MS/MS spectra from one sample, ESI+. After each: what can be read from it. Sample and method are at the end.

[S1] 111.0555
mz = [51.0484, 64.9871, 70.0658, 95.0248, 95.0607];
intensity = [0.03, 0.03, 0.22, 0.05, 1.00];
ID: Ion formula probably C5H7N2O+. A better scan would help confirm this. Elutes at 6.2 min. CE 35.

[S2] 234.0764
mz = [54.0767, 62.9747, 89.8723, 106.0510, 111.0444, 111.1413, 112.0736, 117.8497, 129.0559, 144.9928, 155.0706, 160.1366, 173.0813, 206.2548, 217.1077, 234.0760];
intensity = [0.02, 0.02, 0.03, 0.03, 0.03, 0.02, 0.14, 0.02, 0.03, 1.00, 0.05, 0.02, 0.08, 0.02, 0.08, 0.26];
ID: Tentatively C[N+](C)(CCO)CCCS(=O)(=O)[O-] (C7H17NO4S, [M+Na]+). Elutes at 6.4 min. CE 35.
Peaks: m/z 112.0736 C4H11NNaO+ | m/z 144.9928 C3H6NaO3S+ (loss of C4H11NO) | m/z 234.0760 C7H17NNaO4S+ precursor
Structure candidates for C7H17NO4S [M+Na]+, most likely first: C[N+](C)(CCO)CCCS(=O)(=O)[O-] (0.58) | none of these (0.42)

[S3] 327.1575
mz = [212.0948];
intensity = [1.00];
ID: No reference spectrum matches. Formula candidates: C12H27N2O6S+ (92% of fragment height). Elutes at 6.3 min. CE 35.

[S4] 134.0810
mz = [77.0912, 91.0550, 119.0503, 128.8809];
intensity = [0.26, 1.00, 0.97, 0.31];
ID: The ion is C5H12NO3+. Much of the strong signal is not assigned to this ion. Elutes at 6.4 min. CE 35.

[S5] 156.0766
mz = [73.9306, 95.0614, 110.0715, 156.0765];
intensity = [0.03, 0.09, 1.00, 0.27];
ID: C6H10N3O2+; most likely C6H9N3O2 as [M+H]+. No structure assigned. Elutes at 6.6 min. CE 35.
Peaks: m/z 95.0614 C5H7N2+ (loss of CH3NO2) | m/z 110.0715 C5H8N3+ (loss of CH2O2) | m/z 156.0765 C6H10N3O2+ precursor
Structure candidates for C6H9N3O2 [M+H]+, most likely first: histidine, NC(Cc1c[nH]cn1)C(=O)O (0.38) | 3-(1-Pyrazolyl)-alanine, NC(Cn1cccn1)C(=O)O (0.05) | Cc1ncc(N)n1CC(=O)O (in silico) (0.04) | none of these (0.53)

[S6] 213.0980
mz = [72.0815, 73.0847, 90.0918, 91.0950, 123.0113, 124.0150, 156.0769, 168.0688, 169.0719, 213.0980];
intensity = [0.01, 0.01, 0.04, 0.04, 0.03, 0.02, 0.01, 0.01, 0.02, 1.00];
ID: The ion is C7H18NO4S+. What was isolated is the M+1 isotope of that ion. Elutes at 6.7 min. CE 35.

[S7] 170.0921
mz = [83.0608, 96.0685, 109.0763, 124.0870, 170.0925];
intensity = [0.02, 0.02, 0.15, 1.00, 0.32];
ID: Likely 1-Methyl-L-histidine, Cn1cnc(CC(N)C(=O)O)c1 (C7H11N3O2, [M+H]+). Elutes at 6.7 min. CE 35.
Peaks: m/z 109.0763 C6H9N2+ (loss of CH3NO2) | m/z 124.0870 C6H10N3+ (loss of CH2O2) | m/z 170.0925 C7H12N3O2+ precursor
Structure candidates for C7H11N3O2 [M+H]+, most likely first: 1-Methyl-L-histidine, Cn1cnc(CC(N)C(=O)O)c1 (0.79) | 3-methylhistidine, Cn1cncc1CC(N)C(=O)O (0.04) | none of these (0.17)

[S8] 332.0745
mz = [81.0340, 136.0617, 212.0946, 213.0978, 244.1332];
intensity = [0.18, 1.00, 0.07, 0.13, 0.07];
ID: Tentatively Deoxyadenosine monophosphate, Nc1ncnc2c1ncn2C1CC(O)C(COP(=O)(O)O)O1 (C10H14N5O6P, [M+H]+). Elutes at 6.6 min. CE 35.
Peaks: m/z 81.0340 C5H5O+ | m/z 136.0617 C5H6N5+ | m/z 213.0978 C8H13N4O3+
Structure candidates for C10H14N5O6P [M+H]+, most likely first: Deoxyadenosine monophosphate, Nc1ncnc2c1ncn2C1CC(O)C(COP(=O)(O)O)O1 (0.68) | Nc1ncc2ncn(C3CC(O)C(COP(=O)(O)O)O3)c2n1 (0.03) | none of these (0.29)

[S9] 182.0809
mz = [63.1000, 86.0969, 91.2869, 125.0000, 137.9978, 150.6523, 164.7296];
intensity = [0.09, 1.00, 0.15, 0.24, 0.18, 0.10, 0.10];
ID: The ion is C9H12NO3+. A better scan would help confirm this. Elutes at 6.5 min. CE 35.

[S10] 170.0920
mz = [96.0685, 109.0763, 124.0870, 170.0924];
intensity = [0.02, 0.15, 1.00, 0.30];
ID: Likely 1-Methyl-L-histidine, Cn1cnc(CC(N)C(=O)O)c1 (C7H11N3O2, [M+H]+). Elutes at 6.3 min. CE 35.
Peaks: m/z 109.0763 C6H9N2+ (loss of CH3NO2) | m/z 124.0870 C6H10N3+ (loss of CH2O2) | m/z 170.0924 C7H12N3O2+ precursor
Structure candidates for C7H11N3O2 [M+H]+, most likely first: 1-Methyl-L-histidine, Cn1cnc(CC(N)C(=O)O)c1 (0.79) | 3-methylhistidine, Cn1cncc1CC(N)C(=O)O (0.04) | none of these (0.17)

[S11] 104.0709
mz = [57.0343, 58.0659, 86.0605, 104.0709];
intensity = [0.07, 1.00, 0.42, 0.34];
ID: Likely 3-aminoisobutanoic acid, CC(CN)C(=O)O (C4H9NO2, [M+H]+). Elutes at 6.7 min. CE 35.
Peaks: m/z 57.0343 C3H5O+ (loss of CH5NO) | m/z 58.0659 C3H8N+ (loss of CH2O2) | m/z 86.0605 C4H8NO+ (loss of H2O) | m/z 104.0709 C4H10NO2+ precursor
Structure candidates for C4H9NO2 [M+H]+, most likely first: 3-aminoisobutanoic acid, CC(CN)C(=O)O (0.70) | none of these (0.30)

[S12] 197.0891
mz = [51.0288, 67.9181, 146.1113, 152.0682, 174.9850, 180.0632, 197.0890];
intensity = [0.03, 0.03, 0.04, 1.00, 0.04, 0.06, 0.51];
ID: C7H14N2NaO3+; most likely C7H14N2O3 as [M+Na]+. No structure assigned. A better scan would help confirm this. Elutes at 6.4 min. CE 35.
Peaks: m/z 152.0682 C6H11NNaO2+ (loss of CH3NO) | m/z 180.0632 C7H11NNaO3+ (loss of NH3) | m/z 197.0890 C7H14N2NaO3+ precursor
Structure candidates for C7H14N2O3 [M+Na]+, most likely first: N-epsilon-Formyl-L-lysine, NC(CCCCNC=O)C(=O)O (0.16) | none of these (0.84)

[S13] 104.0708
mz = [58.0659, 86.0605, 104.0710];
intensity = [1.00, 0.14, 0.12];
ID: Likely 3-aminoisobutanoic acid, CC(CN)C(=O)O (C4H9NO2, [M+H]+). Elutes at 6.3 min. CE 35.
Peaks: m/z 58.0659 C3H8N+ (loss of CH2O2) | m/z 86.0605 C4H8NO+ (loss of H2O) | m/z 104.0710 C4H10NO2+ precursor
Structure candidates for C4H9NO2 [M+H]+, most likely first: 3-aminoisobutanoic acid, CC(CN)C(=O)O (0.70) | none of these (0.30)

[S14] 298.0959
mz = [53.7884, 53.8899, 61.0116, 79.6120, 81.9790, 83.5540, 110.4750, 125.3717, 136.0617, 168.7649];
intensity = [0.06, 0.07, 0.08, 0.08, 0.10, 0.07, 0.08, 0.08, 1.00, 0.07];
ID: The ion is C11H16N5O3S+. Elutes at 6.5 min. CE 35.
Peaks: m/z 61.0116 C2H5S+ | m/z 136.0617 C5H6N5+

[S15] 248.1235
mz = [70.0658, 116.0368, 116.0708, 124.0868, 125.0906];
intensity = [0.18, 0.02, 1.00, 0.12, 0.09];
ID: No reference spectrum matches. Formula candidates: C9H18N3O5+ (75% of fragment height). The first would be C9H17N3O5 as [M+H]+. If C9H18N3O5+: fragment formulas: 124.0868 C6H10N3+, 116.0708 C5H10NO2+, 70.0658 C4H8N+. Elutes at 6.1 min. CE 35.

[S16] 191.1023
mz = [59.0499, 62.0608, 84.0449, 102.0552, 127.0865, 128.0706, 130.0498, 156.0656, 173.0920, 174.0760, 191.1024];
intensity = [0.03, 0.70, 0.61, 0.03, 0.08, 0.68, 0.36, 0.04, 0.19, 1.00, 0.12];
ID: Tentatively n5-(2-hydroxyethyl)-l-glutamine, NC(CCC(=O)NCCO)C(=O)O (C7H14N2O4, [M+H]+). Elutes at 6.7 min. CE 35.
Peaks: m/z 62.0608 C2H8NO+ | m/z 84.0449 C4H6NO+ | m/z 127.0865 C6H11N2O+ (loss of CH2O2 + H2O) | m/z 128.0706 C6H10NO2+ (loss of CH5NO2) | m/z 130.0498 C5H8NO3+ (loss of C2H7NO) | m/z 173.0920 C7H13N2O3+ (loss of H2O) | m/z 174.0760 C7H12NO4+ (loss of NH3) | m/z 191.1024 C7H15N2O4+ precursor
Structure candidates for C7H14N2O4 [M+H]+, most likely first: n5-(2-hydroxyethyl)-l-glutamine, NC(CCC(=O)NCCO)C(=O)O (0.65) | 2-amino-5-(2-aminoethoxy)-5-oxopentanoic acid, NCCOC(=O)CCC(N)C(=O)O (0.12) | none of these (0.23)

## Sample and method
Organism or sample type: Mus musculus
MS platform: Thermo Q Exactive Orbitrap
Sample metadata: treatment: 13C-glucose infusion of dam for 3 hours; genotype: wild type dam; material: fetal brain; health: normal pregnancy (euglycemic); time: embryonic day 15
Project: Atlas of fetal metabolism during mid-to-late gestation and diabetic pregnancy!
